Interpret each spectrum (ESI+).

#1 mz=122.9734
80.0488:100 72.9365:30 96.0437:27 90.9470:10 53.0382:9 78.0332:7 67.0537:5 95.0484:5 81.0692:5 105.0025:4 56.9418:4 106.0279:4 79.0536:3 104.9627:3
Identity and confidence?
Losses from the precursor: CH4O to 90.9470. Retention time: 18.3 min.

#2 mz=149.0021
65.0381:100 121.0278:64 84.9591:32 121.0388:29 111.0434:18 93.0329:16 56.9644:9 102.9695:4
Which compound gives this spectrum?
Unknown. Retention time: 18.3 min.

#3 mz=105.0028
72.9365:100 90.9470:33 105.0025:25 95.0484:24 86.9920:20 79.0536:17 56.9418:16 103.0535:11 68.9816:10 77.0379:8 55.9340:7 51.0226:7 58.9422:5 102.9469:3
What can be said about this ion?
Losses from the precursor: H2O to 86.9920, 2 H2O to 68.9816. Retention time: 18.3 min.

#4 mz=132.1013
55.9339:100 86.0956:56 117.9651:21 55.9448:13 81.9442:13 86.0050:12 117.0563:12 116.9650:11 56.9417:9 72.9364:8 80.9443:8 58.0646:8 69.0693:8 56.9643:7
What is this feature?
C6H14NO2+; most likely C6H13NO2 as [M+H]+. No structure assigned. Some main peaks are unassigned, so the spectrum may be mixed. Retention time: 18.4 min.

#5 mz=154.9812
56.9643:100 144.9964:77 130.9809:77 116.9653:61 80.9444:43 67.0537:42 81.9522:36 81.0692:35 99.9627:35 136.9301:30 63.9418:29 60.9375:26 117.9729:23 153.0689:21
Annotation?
Unknown. Retention time: 18.4 min.

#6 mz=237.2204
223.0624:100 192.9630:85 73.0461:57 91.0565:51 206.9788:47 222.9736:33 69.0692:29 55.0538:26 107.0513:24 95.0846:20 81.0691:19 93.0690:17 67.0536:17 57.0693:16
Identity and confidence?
Composition C16H29O+; not identified further. Some main peaks are unassigned, so the spectrum may be mixed. Retention time: 18.4 min.

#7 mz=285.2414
268.9772:100 57.0694:58[C4H9+] 71.0849:32[C5H11+] 270.9566:28 95.0847:22[C7H11+] 81.0692:19[C6H9+] 57.0330:18[C3H5O+] 84.9590:17 85.1005:16[C6H13+] 69.0694:16[C5H9+] 55.0538:13[C4H7+] 285.2431:12[C17H33O3+ (precursor)] 269.9777:11 109.1003:9[C8H13+]
Identity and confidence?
Composition C17H33O3+; not identified further. (p = 0.99). Retention time: 18.4 min.

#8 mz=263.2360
81.0692:100[C6H9+] 95.0848:84[C7H11+] 67.0537:73[C5H7+] 109.1004:50[C8H13+] 263.2362:41[C18H31O+ (precursor)] 93.0692:35[C7H9+] 133.1004:28[C10H13+] 79.0537:26[C6H7+] 57.0695:25[C4H9+] 119.0848:24[C9H11+] 69.0694:24[C5H9+] 121.1004:23[C9H13+] 105.0691:22[C8H9+] 55.0538:22[C4H7+]
Annotation?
Composition C18H31O+; not identified further. Class: Fatty Acyls. (p = 1.00). Retention time: 18.5 min.

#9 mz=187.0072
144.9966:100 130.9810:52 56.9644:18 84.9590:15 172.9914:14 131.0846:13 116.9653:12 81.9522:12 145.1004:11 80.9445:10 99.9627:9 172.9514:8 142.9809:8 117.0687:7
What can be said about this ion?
Losses from the precursor: C2H2O to 144.9966. Retention time: 18.5 min.

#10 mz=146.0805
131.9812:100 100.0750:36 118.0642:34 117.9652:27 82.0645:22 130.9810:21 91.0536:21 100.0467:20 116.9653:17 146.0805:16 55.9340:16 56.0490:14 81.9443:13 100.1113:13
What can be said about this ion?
Composition C6H12NO3+; not identified further. This scan alone may not settle the call. Some main peaks are unassigned, so the spectrum may be mixed. Retention time: 18.5 min.

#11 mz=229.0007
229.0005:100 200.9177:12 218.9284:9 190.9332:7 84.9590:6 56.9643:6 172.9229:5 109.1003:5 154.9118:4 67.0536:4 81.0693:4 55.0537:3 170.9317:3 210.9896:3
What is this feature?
Reads as inorganic or metal-containing ion. This scan alone may not settle the call. (p = 0.78). Retention time: 18.6 min.

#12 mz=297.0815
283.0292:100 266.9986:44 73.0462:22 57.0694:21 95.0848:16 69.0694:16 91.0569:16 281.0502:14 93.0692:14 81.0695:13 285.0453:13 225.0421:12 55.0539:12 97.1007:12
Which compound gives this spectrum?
Small ions: 95.0848 C7H11+, 93.0692 C7H9+, 81.0695 C6H9+, 69.0694 C5H9+, 57.0694 C4H9+, 55.0539 C4H7+. Retention time: 18.6 min.

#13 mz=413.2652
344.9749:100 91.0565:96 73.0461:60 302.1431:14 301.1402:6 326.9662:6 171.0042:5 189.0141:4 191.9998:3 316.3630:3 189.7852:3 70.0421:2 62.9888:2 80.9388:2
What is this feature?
Ion formula probably C24H38NaO4+. This scan alone may not settle the call. Some main peaks are unassigned, so the spectrum may be mixed. Retention time: 18.6 min.

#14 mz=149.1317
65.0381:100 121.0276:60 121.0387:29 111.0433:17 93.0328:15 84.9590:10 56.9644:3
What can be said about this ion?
Ion formula probably C11H17+. The call may need more than this one scan. Retention time: 18.6 min.

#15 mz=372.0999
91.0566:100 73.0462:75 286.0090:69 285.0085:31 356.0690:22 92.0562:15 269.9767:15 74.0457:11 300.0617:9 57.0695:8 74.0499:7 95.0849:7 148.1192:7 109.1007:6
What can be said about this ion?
Small ions: 109.1007 C8H13+, 95.0849 C7H11+, 57.0695 C4H9+. Retention time: 18.7 min.

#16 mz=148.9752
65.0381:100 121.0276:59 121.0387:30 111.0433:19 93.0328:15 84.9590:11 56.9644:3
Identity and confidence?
Losses from the precursor: CH2O2 + H2O to 84.9590. Retention time: 18.7 min.

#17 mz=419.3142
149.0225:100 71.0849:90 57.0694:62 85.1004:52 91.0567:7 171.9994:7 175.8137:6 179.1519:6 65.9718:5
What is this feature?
Formula candidates: C26H43O4+ 0.88. Top candidate: [M+H]+ of C26H42O4. Assuming C26H43O4+: main product ions: 149.0225 C8H5O3+, 85.1004 C6H13+, 71.0849 C5H11+, 57.0694 C4H9+. Retention time: 18.7 min.

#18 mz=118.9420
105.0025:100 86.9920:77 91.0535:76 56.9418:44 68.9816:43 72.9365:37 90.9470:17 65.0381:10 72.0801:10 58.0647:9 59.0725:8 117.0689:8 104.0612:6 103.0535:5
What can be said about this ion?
Losses from the precursor: CO to 90.9470, CH2O2 to 72.9365. Retention time: 18.7 min.

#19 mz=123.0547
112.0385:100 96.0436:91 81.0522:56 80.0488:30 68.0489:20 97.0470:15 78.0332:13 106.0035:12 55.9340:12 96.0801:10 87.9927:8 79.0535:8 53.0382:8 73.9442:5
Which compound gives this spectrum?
C6H7N2O+; most likely C6H6N2O as [M+H]+. No structure assigned. Some main peaks are unassigned, so the spectrum may be mixed. Retention time: 18.7 min.

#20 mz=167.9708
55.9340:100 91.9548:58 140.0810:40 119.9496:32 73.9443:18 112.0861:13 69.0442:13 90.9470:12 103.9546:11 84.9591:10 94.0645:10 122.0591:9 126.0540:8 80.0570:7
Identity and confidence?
Reads as inorganic or metal-containing ion. (p = 0.80). Retention time: 18.7 min.

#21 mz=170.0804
93.0564:100[C6H7N+•] 55.9339:61 92.0486:61[C6H6N+] 170.0801:19[C8H12NO3+ (precursor)] 124.0748:14[C7H10NO+] 65.0380:8[C5H5+] 142.0854:8[C7H12NO2+] 80.0487:6[C5H6N+] 96.0435:6[C5H6NO+] 153.0686:6 79.0536:5[C6H7+] 106.0643:5[C7H8N+] 68.0489:5[C4H6N+] 70.0647:5[C4H8N+]
What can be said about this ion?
C8H12NO3+; most likely C8H11NO3 as [M+H]+. No structure assigned. (p = 0.71). Retention time: 18.7 min.
Ranked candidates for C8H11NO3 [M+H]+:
  pyridoxine, Cc1ncc(CO)c(CO)c1O 0.09
  2-hydroxy-1-[1-(2-hydroxyethyl)pyrrol-2-yl]ethanone, O=C(CO)c1cccn1CCO 0.06
  7-(hydroxymethyl)-2,3-dihydro-1H-pyrrolizine-1,2-diol, OCc1ccn2c1C(O)C(O)C2 0.04
  other 0.81

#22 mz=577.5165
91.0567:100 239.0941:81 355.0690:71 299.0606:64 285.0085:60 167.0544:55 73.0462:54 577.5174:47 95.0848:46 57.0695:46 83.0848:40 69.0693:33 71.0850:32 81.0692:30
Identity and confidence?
Reads as siloxane background ion. (p = 0.95). Retention time: 18.8 min.

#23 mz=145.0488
130.9810:100 99.0433:58[C5H7O2+] 71.0486:34[C4H7O+] 83.0121:32[C4H3O2+] 116.9653:30 53.0382:26[C4H5+] 55.0174:16[C3H3O+] 80.9444:14 57.0331:14[C3H5O+] 81.0328:10[C5H5O+] 84.9590:10 127.0381:10[C6H7O3+] 85.0277:9[C4H5O2+] 98.9549:8
What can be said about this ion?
Composition C6H9O4+; not identified further. (p = 1.00). Retention time: 18.8 min.

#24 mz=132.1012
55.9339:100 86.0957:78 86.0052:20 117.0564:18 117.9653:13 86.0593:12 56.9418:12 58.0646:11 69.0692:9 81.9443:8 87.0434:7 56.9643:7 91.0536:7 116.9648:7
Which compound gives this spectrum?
C6H14NO2+; most likely C6H13NO2 as [M+H]+. No structure assigned. Some main peaks are unassigned, so the spectrum may be mixed. Retention time: 18.8 min.

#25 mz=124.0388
124.0384:100[C6H6NO2+ (precursor)] 112.0385:96 96.0436:91[C5H6NO+] 81.0521:48 80.0488:36[C5H6N+] 68.0489:20[C4H6N+] 97.0470:17 106.0033:12 96.0800:11 55.9340:9 79.0535:9 53.0382:8[C4H5+] 78.0331:8[C5H4N+] 87.9927:6
Best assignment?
C6H6NO2+; most likely C6H5NO2 as [M+H]+. No structure assigned. (p = 0.81). Retention time: 18.8 min.

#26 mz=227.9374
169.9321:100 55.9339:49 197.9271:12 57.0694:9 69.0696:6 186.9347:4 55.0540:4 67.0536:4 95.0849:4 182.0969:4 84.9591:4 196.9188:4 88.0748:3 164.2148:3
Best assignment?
Reads as inorganic or metal-containing ion. (p = 0.80). Retention time: 18.8 min.

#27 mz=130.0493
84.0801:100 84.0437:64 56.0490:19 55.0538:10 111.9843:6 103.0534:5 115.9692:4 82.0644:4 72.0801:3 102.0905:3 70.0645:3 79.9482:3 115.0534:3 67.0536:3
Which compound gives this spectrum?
C5H8NO3+; most likely C5H7NO3 as [M+H]+. No structure assigned. Retention time: 18.9 min.

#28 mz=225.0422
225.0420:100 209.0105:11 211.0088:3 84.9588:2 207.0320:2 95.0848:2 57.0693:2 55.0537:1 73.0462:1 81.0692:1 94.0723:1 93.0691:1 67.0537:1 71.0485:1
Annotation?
Formula candidates: C7H13O6S+ 0.31. Losses from the precursor: H2O to 207.0320. Small ions: 93.0691 C7H9+, 81.0692 C6H9+, 71.0485 C4H7O+, 67.0537 C5H7+, 57.0693 C4H9+, 55.0537 C4H7+. Retention time: 18.9 min.

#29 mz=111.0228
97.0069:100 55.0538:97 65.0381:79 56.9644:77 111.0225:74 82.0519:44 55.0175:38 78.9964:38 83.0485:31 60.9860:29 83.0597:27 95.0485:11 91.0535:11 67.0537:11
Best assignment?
Losses from the precursor: CH4O to 78.9964. Retention time: 19.0 min.

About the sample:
Mass spectrometer: Orbitrap Fusion Lumos
Sample metadata: method: C18 HSS T3, positive mode; run type: blank
Data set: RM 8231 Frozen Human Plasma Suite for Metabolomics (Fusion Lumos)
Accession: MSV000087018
